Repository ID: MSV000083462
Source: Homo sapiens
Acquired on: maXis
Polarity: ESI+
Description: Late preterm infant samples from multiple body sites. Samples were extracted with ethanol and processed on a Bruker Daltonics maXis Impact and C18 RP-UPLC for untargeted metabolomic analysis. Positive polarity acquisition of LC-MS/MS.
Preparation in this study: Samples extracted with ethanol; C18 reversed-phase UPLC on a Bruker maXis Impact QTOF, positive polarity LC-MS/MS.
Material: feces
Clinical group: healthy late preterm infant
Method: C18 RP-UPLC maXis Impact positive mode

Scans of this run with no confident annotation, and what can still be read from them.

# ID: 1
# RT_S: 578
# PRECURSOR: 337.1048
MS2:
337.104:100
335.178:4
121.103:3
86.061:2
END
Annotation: Best ion formula, uncertain: C18H18NaO5+. This scan alone may not settle the call.

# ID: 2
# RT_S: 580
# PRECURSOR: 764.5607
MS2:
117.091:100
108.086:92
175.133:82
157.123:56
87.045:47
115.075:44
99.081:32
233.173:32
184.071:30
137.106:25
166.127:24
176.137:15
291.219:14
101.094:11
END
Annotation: Probably PC O-36:6, C44H78NO7P, as [M+H]+. This scan alone may not settle the call. Confidence 0.73.
Peaks:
291.219 = C18H29NO2+•
233.173 = C12H25O4+
175.133 = C9H19O3+
157.123 = C9H17O2+
117.091 = C6H13O2+
115.075 = C6H11O2+
99.081 = C6H11O+
87.045 = C4H7O2+

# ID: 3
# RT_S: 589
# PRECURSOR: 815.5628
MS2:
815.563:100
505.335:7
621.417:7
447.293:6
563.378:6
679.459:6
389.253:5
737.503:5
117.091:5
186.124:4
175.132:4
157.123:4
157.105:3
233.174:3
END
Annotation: Best ion formula, uncertain: C46H81NaO8P+. Another ion of the same compound would help confirm this.

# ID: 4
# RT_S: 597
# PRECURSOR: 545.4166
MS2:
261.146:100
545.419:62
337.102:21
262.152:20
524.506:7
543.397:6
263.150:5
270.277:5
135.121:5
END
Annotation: Best ion formula, uncertain: C32H58NaO5+. This scan alone may not settle the call. Confidence 0.77.
Peaks:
545.419 = precursor
261.146 = C14H22NaO3+

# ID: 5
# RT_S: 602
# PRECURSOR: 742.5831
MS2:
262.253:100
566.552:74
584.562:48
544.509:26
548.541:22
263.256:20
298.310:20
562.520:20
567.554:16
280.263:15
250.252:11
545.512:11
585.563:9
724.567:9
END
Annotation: Ion C42H80NO9+, likely [M+H]+ of C42H79NO9; structure open. This scan alone may not settle the call. Confidence 0.88.
Peaks:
724.567 = C42H78NO8+
584.562 = C36H74NO4+
566.552 = C36H72NO3+
562.520 = C36H68NO3+
548.541 = C36H70NO2+
544.509 = C36H66NO2+
298.310 = C19H40NO+
280.263 = C18H34NO+
262.253 = C18H32N+
250.252 = C17H32N+

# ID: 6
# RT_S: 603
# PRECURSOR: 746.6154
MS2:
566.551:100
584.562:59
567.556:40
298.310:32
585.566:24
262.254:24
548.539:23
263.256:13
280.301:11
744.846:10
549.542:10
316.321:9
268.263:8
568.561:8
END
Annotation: Ion C42H84NO9+, likely [M+H]+ of C42H83NO9; structure open. Confidence 0.86.
Peaks:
584.562 = C36H74NO4+
566.551 = C36H72NO3+
548.539 = C36H70NO2+
316.321 = C19H42NO2+
298.310 = C19H40NO+
280.301 = C19H38N+
268.263 = C17H34NO+
262.254 = C18H32N+

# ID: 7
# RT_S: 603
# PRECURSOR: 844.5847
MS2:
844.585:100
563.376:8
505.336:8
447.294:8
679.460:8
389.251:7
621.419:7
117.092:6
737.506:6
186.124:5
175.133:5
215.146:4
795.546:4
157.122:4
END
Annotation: Small ions: 117.092 C6H13O2+.

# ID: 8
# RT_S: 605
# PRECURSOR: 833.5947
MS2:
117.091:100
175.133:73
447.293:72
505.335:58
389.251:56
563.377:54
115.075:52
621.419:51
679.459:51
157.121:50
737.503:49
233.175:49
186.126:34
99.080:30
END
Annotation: No annotation.
